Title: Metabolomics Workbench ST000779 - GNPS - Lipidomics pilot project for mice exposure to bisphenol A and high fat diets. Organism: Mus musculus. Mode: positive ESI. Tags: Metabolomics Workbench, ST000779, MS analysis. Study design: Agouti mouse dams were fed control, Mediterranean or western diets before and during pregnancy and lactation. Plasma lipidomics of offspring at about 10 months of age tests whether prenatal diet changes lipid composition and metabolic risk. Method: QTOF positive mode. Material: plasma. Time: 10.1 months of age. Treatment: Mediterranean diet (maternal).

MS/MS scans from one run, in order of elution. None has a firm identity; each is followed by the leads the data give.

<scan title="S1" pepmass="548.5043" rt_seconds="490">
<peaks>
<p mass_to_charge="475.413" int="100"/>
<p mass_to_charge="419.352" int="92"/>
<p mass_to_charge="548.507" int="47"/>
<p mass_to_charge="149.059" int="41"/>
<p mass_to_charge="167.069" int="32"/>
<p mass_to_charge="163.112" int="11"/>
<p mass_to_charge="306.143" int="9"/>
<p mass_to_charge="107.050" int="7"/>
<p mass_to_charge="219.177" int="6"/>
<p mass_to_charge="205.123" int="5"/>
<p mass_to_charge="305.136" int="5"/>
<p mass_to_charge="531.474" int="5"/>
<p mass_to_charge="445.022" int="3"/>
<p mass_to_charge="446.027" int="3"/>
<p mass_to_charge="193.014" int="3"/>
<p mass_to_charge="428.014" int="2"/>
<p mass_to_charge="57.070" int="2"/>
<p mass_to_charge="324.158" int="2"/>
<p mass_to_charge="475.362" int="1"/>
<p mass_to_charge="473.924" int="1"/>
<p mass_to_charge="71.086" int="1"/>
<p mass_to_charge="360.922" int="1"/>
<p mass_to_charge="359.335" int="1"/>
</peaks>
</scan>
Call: Likely Irganox 1076, CCCCCCCCCCCCCCCCCCOC(=O)CCc1cc(C(C)(C)C)c(O)c(C(C)(C)C)c1 or a close isomer (C35H62O3, [M+NH4]+).
Ranked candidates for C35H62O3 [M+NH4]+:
  Irganox 1076, CCCCCCCCCCCCCCCCCCOC(=O)CCc1cc(C(C)(C)C)c(O)c(C(C)(C)C)c1 (77%)
  octadecyl 3-(2,3-ditert-butyl-4-hydroxyphenyl)propanoate, CCCCCCCCCCCCCCCCCCOC(=O)CCc1ccc(O)c(C(C)(C)C)c1C(C)(C)C (3%)
  not listed (20%)
Fragment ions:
  107.050 = C7H7O+
  149.059 = C9H9O2+
  163.112 = C11H15O+
  205.123 = C13H17O2+
  419.352 = C27H47O3+
  475.413 = C31H55O3+ loss of C4H11N
  548.507 = precursor

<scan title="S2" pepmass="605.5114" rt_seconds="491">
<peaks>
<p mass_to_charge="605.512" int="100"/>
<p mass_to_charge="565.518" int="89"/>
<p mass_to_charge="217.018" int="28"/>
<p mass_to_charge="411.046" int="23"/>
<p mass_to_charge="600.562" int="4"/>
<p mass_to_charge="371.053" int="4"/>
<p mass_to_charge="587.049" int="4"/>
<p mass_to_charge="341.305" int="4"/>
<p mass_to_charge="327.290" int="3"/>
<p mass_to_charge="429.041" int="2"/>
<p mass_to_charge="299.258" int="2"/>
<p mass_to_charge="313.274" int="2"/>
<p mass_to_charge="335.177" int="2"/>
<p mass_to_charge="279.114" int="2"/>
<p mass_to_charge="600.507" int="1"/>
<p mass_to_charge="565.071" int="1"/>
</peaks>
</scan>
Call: Ion formula probably C36H70NaO5+.
Fragment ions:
  341.305 = C21H41O3+
  605.512 = precursor

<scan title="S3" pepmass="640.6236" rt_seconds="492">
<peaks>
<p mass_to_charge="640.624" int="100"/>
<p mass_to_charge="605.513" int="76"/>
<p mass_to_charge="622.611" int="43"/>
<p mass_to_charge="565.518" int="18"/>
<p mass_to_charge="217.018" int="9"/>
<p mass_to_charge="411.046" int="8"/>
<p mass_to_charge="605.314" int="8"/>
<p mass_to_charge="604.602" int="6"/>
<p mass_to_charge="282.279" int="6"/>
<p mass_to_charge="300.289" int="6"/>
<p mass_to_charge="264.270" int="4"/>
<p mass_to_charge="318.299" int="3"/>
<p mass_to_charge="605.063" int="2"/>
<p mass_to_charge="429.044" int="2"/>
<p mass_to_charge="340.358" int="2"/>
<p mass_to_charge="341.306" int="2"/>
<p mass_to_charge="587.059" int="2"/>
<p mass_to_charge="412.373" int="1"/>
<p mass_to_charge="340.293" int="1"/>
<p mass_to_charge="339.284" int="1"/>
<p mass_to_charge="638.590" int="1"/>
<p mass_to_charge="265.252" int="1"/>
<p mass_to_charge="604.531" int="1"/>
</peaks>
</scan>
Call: The ion is C40H82NO4+.
